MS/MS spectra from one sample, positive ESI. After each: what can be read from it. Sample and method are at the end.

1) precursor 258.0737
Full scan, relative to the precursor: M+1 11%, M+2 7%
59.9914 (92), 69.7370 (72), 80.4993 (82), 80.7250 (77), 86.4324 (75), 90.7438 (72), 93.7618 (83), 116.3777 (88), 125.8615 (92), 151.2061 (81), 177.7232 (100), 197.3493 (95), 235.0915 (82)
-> The ion is C9H17KNO5+. Another ion of the same compound would help confirm this. Some main peaks are unassigned, so the spectrum may be mixed. Retention 7.5 min. Energy setting: 40.

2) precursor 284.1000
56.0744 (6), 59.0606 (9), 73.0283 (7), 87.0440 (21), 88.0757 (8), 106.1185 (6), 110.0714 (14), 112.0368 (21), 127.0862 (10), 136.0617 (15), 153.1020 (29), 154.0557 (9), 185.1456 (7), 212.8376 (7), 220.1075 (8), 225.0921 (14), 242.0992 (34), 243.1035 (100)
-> Small ions: 153.1020 C8H13N2O+, 136.0617 C5H6N5+, 127.0862 C6H11N2O+, 110.0714 C5H8N3+, 88.0757 C4H10NO+, 87.0440 C4H7O2+, 73.0283 C3H5O2+, 59.0606 C2H7N2+. The spectrum may be mixed. Retention 7.5 min. Energy setting: 40.

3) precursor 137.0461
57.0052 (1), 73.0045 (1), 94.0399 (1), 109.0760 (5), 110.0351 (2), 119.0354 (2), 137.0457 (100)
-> Likely formula C5H4N4O ([M+H]+, ion C5H5N4O+). Retention 7.5 min. Energy setting: 40.

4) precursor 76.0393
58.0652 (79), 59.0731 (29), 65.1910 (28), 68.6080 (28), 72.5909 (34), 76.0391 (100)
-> The ion is C2H6NO2+. Some main peaks are unassigned, so the spectrum may be mixed. Retention 7.6 min. Energy setting: 40.

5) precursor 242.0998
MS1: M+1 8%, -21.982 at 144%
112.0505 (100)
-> The ion is C9H17NNaO5+. Another ion of the same compound would help confirm this. Retention 7.6 min. Energy setting: 40.

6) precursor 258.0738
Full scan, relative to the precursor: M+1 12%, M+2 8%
69.0699 (17, C5H9+), 72.0807 (5, C4H10N+), 83.0491 (3), 84.0442 (2), 85.0886 (4), 86.0964 (51, C5H12N+), 110.0600 (4, C6H8NO+), 111.0440 (5, C6H7O2+), 127.0627 (2), 128.0705 (100, C6H10NO2+), 129.0549 (8, C6H9O3+), 130.0495 (3), 132.1018 (2), 136.1124 (2), 140.0706 (35, C7H10NO2+), 143.1176 (4), 147.0768 (2), 154.0863 (4, C8H12NO2+), 196.1332 (21), 214.1436 (73)
-> [M+K]+ of C9H17NO5, probably pantothenic acid, CC(C)(CO)C(O)C(=O)NCCC(=O)O. Another ion of the same compound would help confirm this. Estimated probability 0.81. Retention 7.6 min. Energy setting: 40.

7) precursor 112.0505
55.0545 (1), 56.0497 (1, C3H6N+ (loss of CN2O)), 69.0448 (3, C3H5N2+ (loss of HNCO)), 70.0651 (3), 84.0807 (1), 94.0399 (1, C4H4N3+ (loss of H2O)), 95.0240 (10, C4H3N2O+ (loss of NH3)), 95.0604 (2), 95.0858 (1), 112.0505 (100, C4H6N3O+ (precursor))
-> [M+H]+ of C4H5N3O, probably Cytosine, N=c1ccnc(O)[nH]1. Class: Diazines. Estimated probability 0.76. Retention 7.7 min. Energy setting: 40.
Candidates for C4H5N3O [M+H]+, with the chance of each: 76% Cytosine, N=c1ccnc(O)[nH]1 | 24% not listed

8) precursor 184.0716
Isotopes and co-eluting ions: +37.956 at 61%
56.0498 (2), 58.0654 (3), 59.0495 (6, C3H7O+), 60.0527 (3), 69.0449 (3), 70.0652 (3), 84.0809 (11, C5H10N+ (loss of C2N2O3)), 108.0113 (11), 110.0712 (11, C5H8N3+ (loss of C2H2O3)), 119.0189 (4), 120.0810 (3), 125.0711 (11, C6H9N2O+ (loss of CHNO2)), 126.0746 (17), 138.0662 (100, C6H8N3O+ (loss of CH2O2)), 138.0909 (3), 138.1026 (5), 139.0867 (4), 140.0906 (7), 142.0350 (3), 166.0529 (13), 166.0856 (3), 184.0724 (8, C7H10N3O3+ (precursor))
-> Likely formula C7H9N3O3 ([M+H]+, ion C7H10N3O3+). Estimated probability 0.85. Retention 7.7 min. Energy setting: 40.

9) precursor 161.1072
56.0497 (10, C3H6N+), 60.0446 (9), 68.0497 (5, C4H6N+ (loss of C6H7N)), 70.0652 (4), 72.0444 (8), 72.0807 (13, C4H10N+ (loss of C6H3N)), 73.0841 (6), 74.0600 (24), 84.0444 (4), 84.0807 (14, C5H10N+ (loss of C5H3N)), 90.0549 (6), 96.0682 (7), 98.0601 (10), 98.0963 (7), 102.0549 (13), 103.0543 (10, C8H7+ (loss of C2H6N2)), 114.0549 (7), 120.0807 (100, C8H10N+ (loss of C2H3N)), 125.0713 (7), 126.0549 (12), 130.0863 (6), 144.0808 (51, C10H10N+ (loss of NH3))
-> Ion formula probably C10H13N2+. Estimated probability 0.87. The spectrum may be mixed. Retention 7.7 min. Energy setting: 40.

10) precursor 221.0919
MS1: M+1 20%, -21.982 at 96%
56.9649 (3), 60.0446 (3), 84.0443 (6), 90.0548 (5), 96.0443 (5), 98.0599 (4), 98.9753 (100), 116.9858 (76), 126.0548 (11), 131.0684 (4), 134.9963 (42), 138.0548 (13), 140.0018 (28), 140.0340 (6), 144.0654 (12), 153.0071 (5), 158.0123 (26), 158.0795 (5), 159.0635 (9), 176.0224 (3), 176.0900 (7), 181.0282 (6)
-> Probably not a sample metabolite as such: calcium adduct ion, CaC5H17N4O3+. Estimated probability 0.51. Retention 7.7 min. Energy setting: 40.

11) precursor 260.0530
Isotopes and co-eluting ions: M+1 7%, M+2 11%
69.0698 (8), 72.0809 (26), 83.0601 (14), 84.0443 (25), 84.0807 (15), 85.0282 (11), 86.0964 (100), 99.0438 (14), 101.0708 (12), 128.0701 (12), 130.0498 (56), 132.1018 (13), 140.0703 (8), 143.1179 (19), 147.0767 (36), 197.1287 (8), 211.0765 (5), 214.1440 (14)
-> Small ions: 140.0703 C7H10NO2+, 130.0498 C5H8NO3+, 101.0708 C4H9N2O+, 99.0438 C5H7O2+, 85.0282 C4H5O2+, 84.0443 C4H6NO+, 83.0601 C4H7N2+, 72.0809 C4H10N+, 69.0698 C5H9+. Retention 7.8 min. Energy setting: 40.

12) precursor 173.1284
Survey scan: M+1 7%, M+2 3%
55.0545 (5, C4H7+), 60.0559 (7), 70.0652 (16, C4H8N+), 72.0808 (100, C4H10N+), 86.0964 (23, C5H12N+ (loss of C3H5NO2)), 87.0997 (12), 88.1029 (5), 116.0706 (9, C5H10NO2+ (loss of C3H7N)), 130.0651 (3), 130.0973 (3), 132.0445 (2), 134.1075 (2), 158.0964 (21)
-> Likely formula C8H16N2O2 ([M+H]+, ion C8H17N2O2+). Estimated probability 0.74. Retention 7.9 min. Energy setting: 40.

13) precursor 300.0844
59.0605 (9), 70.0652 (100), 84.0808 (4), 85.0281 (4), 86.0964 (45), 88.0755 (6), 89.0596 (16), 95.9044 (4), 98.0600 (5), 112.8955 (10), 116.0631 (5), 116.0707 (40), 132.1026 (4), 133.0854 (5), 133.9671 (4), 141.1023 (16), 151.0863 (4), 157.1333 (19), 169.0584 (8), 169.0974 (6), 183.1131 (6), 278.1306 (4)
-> Small ions: 169.0974 C8H13N2O2+, 141.1023 C7H13N2O+, 116.0707 C5H10NO2+, 89.0596 C4H9O2+, 88.0755 C4H10NO+, 86.0964 C5H12N+, 70.0652 C4H8N+, 59.0605 C2H7N2+. Candidate ion formulas, none certain: C9H19NO8P+ 0.27. Retention 7.9 min. Energy setting: 40.

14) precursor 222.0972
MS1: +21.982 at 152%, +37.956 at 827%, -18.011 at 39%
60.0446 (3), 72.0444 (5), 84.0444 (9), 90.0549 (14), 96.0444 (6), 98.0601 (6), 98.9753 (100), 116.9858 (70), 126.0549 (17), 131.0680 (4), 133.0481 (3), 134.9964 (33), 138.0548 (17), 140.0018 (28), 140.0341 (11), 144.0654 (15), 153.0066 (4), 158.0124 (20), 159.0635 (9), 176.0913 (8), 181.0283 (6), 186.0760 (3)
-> The ion is C8H16NO6+. Some main peaks are unassigned, so the spectrum may be mixed. Retention 7.9 min. Energy setting: 40.

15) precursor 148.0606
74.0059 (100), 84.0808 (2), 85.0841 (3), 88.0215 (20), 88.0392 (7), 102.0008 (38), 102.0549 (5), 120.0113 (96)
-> The ion is C5H10NO4+. Some main peaks are unassigned, so the spectrum may be mixed. The spectrum may be mixed. Retention 7.9 min. Energy setting: 40.

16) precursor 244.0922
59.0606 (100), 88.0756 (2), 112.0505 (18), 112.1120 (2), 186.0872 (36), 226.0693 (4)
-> Small ions: 112.0505 C4H6N3O+, 59.0606 C2H7N2+. Candidate ion formulas, none certain: C9H14N3O5+ 0.40. The spectrum may be mixed. Retention 7.9 min. Energy setting: 40.

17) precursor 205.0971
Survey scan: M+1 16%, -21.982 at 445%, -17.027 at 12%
60.0444 (2), 70.0652 (7, C4H8N+), 72.0682 (2), 72.0808 (13), 74.0602 (2), 86.0600 (4), 88.0756 (38), 98.0599 (5, C5H8NO+), 114.0547 (2), 116.0708 (3), 118.0650 (12, C8H8N+ (loss of C3H5NO2)), 126.0550 (4), 132.0804 (7, C9H10N+ (loss of C2H3NO2)), 142.0649 (2), 144.0806 (17, C10H10N+ (loss of CH3NO2)), 146.0599 (100, C9H8NO+ (loss of C2H5NO)), 157.0972 (4), 159.0914 (7, C10H11N2+ (loss of CH2O2)), 170.0603 (6, C11H8NO+ (loss of H2O + NH3)), 188.0704 (40, C11H10NO2+ (loss of NH3))
-> [M+H]+ of C11H12N2O2; a weak lead is Tryptophan, NC(Cc1c[nH]c2ccccc12)C(=O)O or something close to it. Class: Indoles and derivatives. Estimated probability 0.63. Retention 8.0 min. Energy setting: 40.
Candidates for C11H12N2O2 [M+H]+, with the chance of each: 25% Tryptophan, NC(Cc1c[nH]c2ccccc12)C(=O)O | 75% not listed

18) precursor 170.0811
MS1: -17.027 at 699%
55.0545 (9, C4H7+), 68.0496 (11, C4H6N+), 70.0652 (16, C4H8N+), 82.0650 (15, C5H8N+ (loss of C3H4O3)), 83.0605 (6), 83.0854 (7, C6H11+ (loss of C2HNO3)), 96.0806 (21, C6H10N+ (loss of C2H2O3)), 97.0522 (20), 107.0855 (7), 109.0758 (24), 111.0917 (9), 124.0757 (80, C7H10NO+ (loss of CH2O2)), 124.0868 (24), 124.1121 (12), 125.0708 (6), 126.0743 (12), 141.9932 (10), 152.0376 (13), 152.0706 (38, C8H10NO2+ (loss of H2O)), 152.0900 (8), 153.1021 (100), 170.0825 (16, C8H12NO3+ (precursor))
-> The ion is C8H12NO3+. Estimated probability 0.95. Retention 8.0 min. Energy setting: 40.

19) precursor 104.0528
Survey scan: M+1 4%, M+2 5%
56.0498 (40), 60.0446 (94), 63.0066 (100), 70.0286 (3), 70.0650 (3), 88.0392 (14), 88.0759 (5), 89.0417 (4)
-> Ion formula probably C4H10NS+. Possibly formed in the source. Some main peaks are unassigned, so the spectrum may be mixed. Retention 8.0 min. Energy setting: 40.

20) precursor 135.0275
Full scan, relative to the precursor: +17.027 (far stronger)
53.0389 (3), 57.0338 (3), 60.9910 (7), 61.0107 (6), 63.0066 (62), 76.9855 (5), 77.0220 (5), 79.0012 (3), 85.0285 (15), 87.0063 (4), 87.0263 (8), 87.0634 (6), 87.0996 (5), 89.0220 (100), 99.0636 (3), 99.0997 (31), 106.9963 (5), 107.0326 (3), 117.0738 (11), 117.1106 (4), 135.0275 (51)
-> Neutral losses: CH2O2 to 89.0220. Small ions: 85.0285 C4H5O2+. Retention 8.1 min. Energy setting: 40.

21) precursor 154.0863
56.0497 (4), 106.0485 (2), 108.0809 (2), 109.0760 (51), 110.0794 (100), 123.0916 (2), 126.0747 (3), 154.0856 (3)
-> Ion formula probably C8H12NO2+. The spectrum may be mixed. Retention 8.1 min. Energy setting: 40.

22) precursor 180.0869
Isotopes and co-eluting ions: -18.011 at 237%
55.0181 (9, C3H3O+), 57.0336 (6, C3H5O+), 60.0445 (6, C2H6NO+), 69.0335 (27, C4H5O+), 72.0443 (60, C3H6NO+), 73.0284 (8, C3H5O2+), 84.0440 (7, C4H6NO+ (loss of C2H8O4)), 85.0284 (100, C4H5O2+ (loss of C2H9NO3)), 86.0963 (6), 97.0283 (22, C5H5O2+ (loss of CH9NO3)), 98.0964 (8), 99.0438 (12, C5H7O2+ (loss of CH7NO3)), 101.0233 (12, C4H5O3+ (loss of C2H9NO2)), 105.8478 (5), 109.0762 (14), 114.1278 (13), 127.0390 (68, C6H7O3+ (loss of 2 H2O + NH3)), 134.0963 (28), 145.0496 (23, C6H9O4+ (loss of H2O + NH3)), 154.9440 (5), 162.0898 (6), 163.1227 (38)
-> Ion formula probably C6H14NO5+. Estimated probability 0.88. Retention 8.1 min. Energy setting: 40.
Candidates for C6H13NO5 [M+H]+, with the chance of each: 11% Kanosamine, NC(C(O)C=O)C(O)C(O)CO | 9% 2-amino-3,4,5,6-tetrahydroxyhexanal, NC(C=O)C(O)C(O)C(O)CO | 8% 2-amino-2,5-bis(hydroxymethyl)oxolane-3,4-diol, NC1(CO)OC(CO)C(O)C1O | 72% not listed

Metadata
Species named by the depositors: Homo sapiens
Acquired on: Thermo Q Exactive Plus Orbitrap
Sample: chromatography: HILIC; Water''s Xbridge amide (100 x 3mm, 3.5 um); material: Brain
Dataset: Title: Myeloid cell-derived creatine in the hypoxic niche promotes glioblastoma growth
